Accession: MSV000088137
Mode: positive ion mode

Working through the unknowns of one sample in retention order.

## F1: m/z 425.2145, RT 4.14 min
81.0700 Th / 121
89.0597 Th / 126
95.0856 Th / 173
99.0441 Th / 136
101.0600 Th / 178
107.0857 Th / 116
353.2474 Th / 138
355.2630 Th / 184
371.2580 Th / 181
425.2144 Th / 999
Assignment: Ion formula probably C20H34NaO8+. Another ion of the same compound would help confirm this.

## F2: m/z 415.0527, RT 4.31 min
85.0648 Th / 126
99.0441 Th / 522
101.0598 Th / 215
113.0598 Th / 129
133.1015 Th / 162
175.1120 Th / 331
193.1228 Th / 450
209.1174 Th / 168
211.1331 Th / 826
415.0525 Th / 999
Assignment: By mass alone: 133.1015 C10H13+, 113.0598 C6H9O2+, 101.0598 C5H9O2+, 99.0441 C5H7O2+, 85.0648 C5H9O+. Ranked ion formulas (unconfirmed): C17H19O8S2+ (93% of fragment height). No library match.

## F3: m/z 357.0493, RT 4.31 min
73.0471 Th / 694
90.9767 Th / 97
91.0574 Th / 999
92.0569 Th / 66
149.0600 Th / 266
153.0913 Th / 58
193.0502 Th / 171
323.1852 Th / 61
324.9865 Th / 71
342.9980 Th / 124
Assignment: By mass alone: 153.0913 C9H13O2+. No confident formula. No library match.

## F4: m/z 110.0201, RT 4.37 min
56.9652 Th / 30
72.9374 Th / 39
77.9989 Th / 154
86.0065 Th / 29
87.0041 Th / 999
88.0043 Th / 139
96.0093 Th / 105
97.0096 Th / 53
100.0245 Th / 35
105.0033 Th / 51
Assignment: Likely magnesium adduct ion: MgC2H4N3O+. A better scan would help confirm this.

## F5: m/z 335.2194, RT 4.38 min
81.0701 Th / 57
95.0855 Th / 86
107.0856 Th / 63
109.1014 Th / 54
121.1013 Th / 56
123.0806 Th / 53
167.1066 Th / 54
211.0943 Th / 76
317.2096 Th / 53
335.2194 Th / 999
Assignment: Mass differences fit H2O to 317.2096. Fragments: 211.0943 C9H16NaO4+, 107.0856 C8H11+, 95.0855 C7H11+, 81.0701 C6H9+. Ion formula probably C18H32NaO4+.
Candidates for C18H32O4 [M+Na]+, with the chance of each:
- CCCCCC1OC1CC1OC1CCCCCCCC(=O)O, p=14%
- something else, p=86%

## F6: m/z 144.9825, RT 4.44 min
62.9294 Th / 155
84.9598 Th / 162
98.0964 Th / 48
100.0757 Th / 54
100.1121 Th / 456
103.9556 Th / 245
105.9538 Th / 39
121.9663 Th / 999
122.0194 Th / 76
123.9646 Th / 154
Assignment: Reads as inorganic or metal-containing ion. A better scan would help confirm this.

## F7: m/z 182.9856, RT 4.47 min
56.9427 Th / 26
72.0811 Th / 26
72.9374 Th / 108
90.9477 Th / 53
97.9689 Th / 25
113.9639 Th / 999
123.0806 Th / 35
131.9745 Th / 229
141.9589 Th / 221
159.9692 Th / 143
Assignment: Reads as inorganic or metal-containing ion.

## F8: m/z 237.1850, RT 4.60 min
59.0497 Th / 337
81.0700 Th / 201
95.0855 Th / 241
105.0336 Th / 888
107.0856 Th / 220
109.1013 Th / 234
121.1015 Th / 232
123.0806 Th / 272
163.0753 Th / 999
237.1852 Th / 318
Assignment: Assigned ions: 105.0336 C7H5O+, 59.0497 C3H7O+. Ion C15H25O2+, likely [M+H]+ of C15H24O2; structure open.
